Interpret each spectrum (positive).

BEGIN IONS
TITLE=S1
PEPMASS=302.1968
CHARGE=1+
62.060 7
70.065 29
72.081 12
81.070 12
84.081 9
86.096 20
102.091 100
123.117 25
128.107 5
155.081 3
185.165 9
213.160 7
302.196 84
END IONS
Best ion formula, uncertain: C15H28NO5+. Elutes at 2.9 min.
Chance of each structure for C15H27NO5 [M+H]+: 18% CC1(C)CC(OC(=O)CCC(=O)O)CC(C)(C)N1CCO | 5% CCON1C(C)(C)CC(OC(=O)CCC(=O)O)CC1(C)C | 77% not listed
Peaks: 302.196 = C15H28NO5+ (precursor) | 128.107 = C7H14NO+ | 123.117 = C9H15+ | 102.091 = C5H12NO+ | 86.096 = C5H12N+ | 84.081 = C5H10N+ | 81.070 = C6H9+ | 72.081 = C4H10N+ | 70.065 = C4H8N+ | 62.060 = C2H8NO+

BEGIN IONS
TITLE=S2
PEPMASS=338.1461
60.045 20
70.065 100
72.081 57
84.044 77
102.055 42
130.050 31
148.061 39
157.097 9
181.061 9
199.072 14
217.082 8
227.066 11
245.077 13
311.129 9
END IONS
Low-mass fragments fit 130.050 C5H8NO3+, 102.055 C4H8NO2+, 84.044 C4H6NO+, 72.081 C4H10N+, 70.065 C4H8N+, 60.045 C2H6NO+. Commonly read as 84.044 (glutamate or glutamine fragment), 70.065 (proline immonium), though other structures fit. Elutes at 3.0 min.

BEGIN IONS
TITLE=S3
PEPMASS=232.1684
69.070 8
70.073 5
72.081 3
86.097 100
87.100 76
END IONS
Low-mass fragments fit 86.097 C5H12N+, 69.070 C5H9+. Commonly read as 86.097 (leucine or isoleucine immonium), though other structures fit. Elutes at 2.9 min.

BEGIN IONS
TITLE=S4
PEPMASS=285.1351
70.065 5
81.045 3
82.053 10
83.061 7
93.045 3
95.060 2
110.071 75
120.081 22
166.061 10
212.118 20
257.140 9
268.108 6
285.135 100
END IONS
Likely CYCLO(-HIS-PHE), O=C1NC(Cc2cnc[nH]2)C(=O)NC1Cc1ccccc1 or a close isomer (C15H16N4O2, [M+H]+). Class: Carboxylic acids and derivatives. Elutes at 2.9 min.
Chance of each structure: 71% CYCLO(-HIS-PHE), O=C1NC(Cc2cnc[nH]2)C(=O)NC1Cc1ccccc1 as [M+H]+ | 9% Phe-his, NC(Cc1ccccc1)C(=O)NC(Cc1cnc[nH]1)C(=O)O as [M+H-H2O]+ | 20% not listed
Peaks: 285.135 = C15H17N4O2+ (precursor) | 268.108 = C15H14N3O2+ | 257.140 = C14H17N4O+ | 212.118 = C13H14N3+ | 166.061 = C7H8N3O2+ | 120.081 = C8H10N+ | 110.071 = C5H8N3+ | 93.045 = C5H5N2+ | 83.061 = C4H7N2+ | 70.065 = C4H8N+

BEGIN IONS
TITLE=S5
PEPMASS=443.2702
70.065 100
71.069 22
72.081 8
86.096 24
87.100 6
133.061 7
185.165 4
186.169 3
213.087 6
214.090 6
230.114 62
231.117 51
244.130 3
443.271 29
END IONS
Likely formula C20H35N5O6 ([M+H]+, ion C20H36N5O6+). What was isolated is the M+1 isotope of that ion. Elutes at 3.1 min.

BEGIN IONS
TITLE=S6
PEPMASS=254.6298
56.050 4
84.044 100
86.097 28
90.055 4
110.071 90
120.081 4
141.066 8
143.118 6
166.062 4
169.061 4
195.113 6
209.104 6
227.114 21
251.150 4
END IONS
Not annotated. Elutes at 2.8 min.

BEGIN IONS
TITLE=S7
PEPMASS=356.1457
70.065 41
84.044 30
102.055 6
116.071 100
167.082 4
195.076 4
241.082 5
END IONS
Likely formula C15H21N3O7 ([M+H]+, ion C15H22N3O7+). Elutes at 2.9 min.
Chance of each structure: 18% Glu-Glu-Pro, NC(CCC(=O)O)C(=O)NC(CCC(=O)O)C(=O)N1CCCC1C(=O)O as [M+H-H2O]+ | 13% O=C(O)CCC(NC(=O)C1CCC(=O)N1)C(=O)N1CCCC1C(=O)O as [M+H]+ (in silico) | 69% not listed
Peaks: 241.082 = C10H13N2O5+ | 167.082 = C8H11N2O2+ | 116.071 = C5H10NO2+ | 102.055 = C4H8NO2+ | 84.044 = C4H6NO+ | 70.065 = C4H8N+

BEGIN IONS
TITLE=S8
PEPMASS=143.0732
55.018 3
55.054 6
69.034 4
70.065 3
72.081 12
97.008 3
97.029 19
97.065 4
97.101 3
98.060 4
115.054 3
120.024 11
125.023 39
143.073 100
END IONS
Low-mass fragments fit 115.054 C9H7+. Elutes at 2.8 min.

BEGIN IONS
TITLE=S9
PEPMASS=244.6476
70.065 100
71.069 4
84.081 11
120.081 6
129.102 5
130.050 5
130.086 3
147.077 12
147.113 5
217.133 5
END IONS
Unassigned. Elutes at 3.1 min.

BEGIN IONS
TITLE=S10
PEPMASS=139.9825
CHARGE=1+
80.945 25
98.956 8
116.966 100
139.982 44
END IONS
Reads as inorganic or metal-containing ion. Elutes at 2.9 min.

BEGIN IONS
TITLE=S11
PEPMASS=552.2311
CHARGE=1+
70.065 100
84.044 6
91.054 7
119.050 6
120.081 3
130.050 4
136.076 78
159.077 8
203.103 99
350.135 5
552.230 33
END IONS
[M+H]+ of C24H33N5O10; a weak lead is CC(NC(=O)C(N)CC(=O)O)C(=O)NC(Cc1ccc(O)cc1)C(=O)N1CCCC1C(=O)NC(CO)C(=O)O or something close to it. Class: Polypeptides. Elutes at 2.9 min.
Chance of each structure for C24H33N5O10 [M+H]+: 24% CC(NC(=O)C(N)CC(=O)O)C(=O)NC(Cc1ccc(O)cc1)C(=O)N1CCCC1C(=O)NC(CO)C(=O)O | 3% NCC(=O)NC(CCC(=O)O)C(=O)NC(Cc1ccc(O)cc1)C(=O)N1CCCC1C(=O)NC(CO)C(=O)O (in silico) | 73% not listed
Peaks: 552.230 = C24H34N5O10+ (precursor) | 350.135 = C16H20N3O6+ | 203.103 = C8H15N2O4+ | 159.077 = C6H11N2O3+ | 136.076 = C8H10NO+ | 119.050 = C8H7O+ | 91.054 = C7H7+ | 84.044 = C4H6NO+ | 70.065 = C4H8N+

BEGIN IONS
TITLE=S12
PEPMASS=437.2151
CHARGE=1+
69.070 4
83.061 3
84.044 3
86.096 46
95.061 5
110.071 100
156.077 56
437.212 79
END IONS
Low-mass fragments fit 156.077 C6H10N3O2+, 110.071 C5H8N3+, 86.096 C5H12N+. Commonly read as 110.071 (histidine immonium), 86.096 (leucine or isoleucine immonium), though other structures fit. Candidate ion formulas, none certain: C19H29N6O6+ (100% of fragment height). Elutes at 2.9 min.

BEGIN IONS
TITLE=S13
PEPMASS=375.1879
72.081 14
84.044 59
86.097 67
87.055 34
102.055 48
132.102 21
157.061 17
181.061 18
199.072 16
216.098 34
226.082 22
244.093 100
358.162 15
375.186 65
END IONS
[M+H]+ of C15H26N4O7; a weak lead is Asn-Glu-Ile, CCC(C)C(NC(=O)C(CCC(=O)O)NC(=O)C(N)CC(N)=O)C(=O)O or something close to it. Class: Polypeptides. Elutes at 2.8 min.
Chance of each structure for C15H26N4O7 [M+H]+: 34% Asn-Glu-Ile, CCC(C)C(NC(=O)C(CCC(=O)O)NC(=O)C(N)CC(N)=O)C(=O)O | 3% Asn-Glu-Leu, CC(C)CC(NC(=O)C(CCC(=O)O)NC(=O)C(N)CC(N)=O)C(=O)O | 63% not listed
Peaks: 375.186 = C15H27N4O7+ (precursor) | 358.162 = C15H24N3O7+ | 244.093 = C9H14N3O5+ | 226.082 = C9H12N3O4+ | 216.098 = C8H14N3O4+ | 199.072 = C8H11N2O4+ | 181.061 = C8H9N2O3+ | 157.061 = C6H9N2O3+ | 132.102 = C6H14NO2+ | 102.055 = C4H8NO2+ | 87.055 = C3H7N2O+ | 86.097 = C5H12N+ | 84.044 = C4H6NO+ | 72.081 = C4H10N+

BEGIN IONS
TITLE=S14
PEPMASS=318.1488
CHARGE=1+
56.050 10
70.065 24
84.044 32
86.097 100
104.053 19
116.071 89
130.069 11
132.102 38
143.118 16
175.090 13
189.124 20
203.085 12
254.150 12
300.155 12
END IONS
[M+H]+ of C13H23N3O4S; a weak lead is Met-Ala-Pro, CSCCC(N)C(=O)NC(C)C(=O)N1CCCC1C(=O)O or something close to it. Elutes at 2.9 min.
Chance of each structure for C13H23N3O4S [M+H]+: 43% Met-Ala-Pro, CSCCC(N)C(=O)NC(C)C(=O)N1CCCC1C(=O)O | 57% not listed
Peaks: 254.150 = C12H20N3O3+ | 203.085 = C8H15N2O2S+ | 189.124 = C8H17N2O3+ | 175.090 = C7H15N2OS+ | 143.118 = C7H15N2O+ | 132.102 = C6H14NO2+ | 130.069 = C6H12NS+ | 116.071 = C5H10NO2+ | 104.053 = C4H10NS+ | 86.097 = C5H12N+ | 84.044 = C4H6NO+ | 70.065 = C4H8N+ | 56.050 = C3H6N+

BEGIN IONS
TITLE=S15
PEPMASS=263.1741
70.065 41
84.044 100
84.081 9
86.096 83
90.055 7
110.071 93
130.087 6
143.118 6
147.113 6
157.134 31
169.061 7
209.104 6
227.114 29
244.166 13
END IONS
Low-mass fragments fit 157.134 C8H17N2O+, 147.113 C6H15N2O2+, 143.118 C7H15N2O+, 130.087 C6H12NO2+, 90.055 C3H8NO2+, 86.096 C5H12N+, 84.081 C5H10N+, 84.044 C4H6NO+, 70.065 C4H8N+. Commonly read as 86.096 (leucine or isoleucine immonium), 84.044 (glutamate or glutamine fragment), 70.065 (proline immonium), though other structures fit. Elutes at 3.0 min.

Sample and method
Sample origin: Pseudomonas aeruginosa
Instrument: Q Exactive
Preparation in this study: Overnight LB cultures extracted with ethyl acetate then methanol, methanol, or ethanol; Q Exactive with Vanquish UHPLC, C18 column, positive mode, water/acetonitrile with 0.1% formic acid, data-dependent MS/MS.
Sample: material: culture; strain: isolate VVP68; extract: ethyl acetate then methanol; health: cystic fibrosis clinical isolate; medium: Lysogeny Broth (LB)
Study: P aeruginosa specialized metabolome
